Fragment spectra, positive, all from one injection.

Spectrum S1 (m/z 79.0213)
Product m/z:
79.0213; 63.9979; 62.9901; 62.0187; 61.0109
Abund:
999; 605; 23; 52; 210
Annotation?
Dimethyl sulfoxide, C[S+](C)[O-]; C2H6OS, [M+H]+. No standard was run. It comes off at 16.0 min.
Candidates for C2H6OS [M+H]+, with the chance of each: Dimethyl sulfoxide, C[S+](C)[O-], p=90%; other, p=10%

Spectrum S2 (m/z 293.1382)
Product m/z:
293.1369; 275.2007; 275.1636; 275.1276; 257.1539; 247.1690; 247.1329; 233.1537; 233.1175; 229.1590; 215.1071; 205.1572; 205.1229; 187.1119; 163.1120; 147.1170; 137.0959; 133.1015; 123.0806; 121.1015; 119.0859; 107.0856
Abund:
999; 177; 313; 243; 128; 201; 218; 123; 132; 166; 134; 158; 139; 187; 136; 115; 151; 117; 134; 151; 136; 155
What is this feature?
Mass differences fit H2O to 275.1276, CH2O2 to 247.1329, C2H4O2 to 233.1175. Low-mass fragments fit 163.1120 C11H15O+, 147.1170 C11H15+, 133.1015 C10H13+, 123.0806 C8H11O+, 121.1015 C9H13+, 119.0859 C9H11+, 107.0856 C8H11+. It comes off at 16.0 min.

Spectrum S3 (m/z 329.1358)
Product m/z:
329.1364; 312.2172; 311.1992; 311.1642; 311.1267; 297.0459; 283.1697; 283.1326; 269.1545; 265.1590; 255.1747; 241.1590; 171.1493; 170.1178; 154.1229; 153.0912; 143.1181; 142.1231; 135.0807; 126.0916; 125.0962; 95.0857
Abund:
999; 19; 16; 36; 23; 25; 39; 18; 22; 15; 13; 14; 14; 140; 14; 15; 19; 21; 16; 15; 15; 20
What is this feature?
Composition C17H22NaO5+; not identified further. This ion alone may not settle the call. It comes off at 16.0 min.

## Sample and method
Acquired on: Q Exactive HF
Setting: river, Luxembourg monitoring
Material: river surface water
Method: LC-HRMS Q Exactive HF, positive mode
Extract: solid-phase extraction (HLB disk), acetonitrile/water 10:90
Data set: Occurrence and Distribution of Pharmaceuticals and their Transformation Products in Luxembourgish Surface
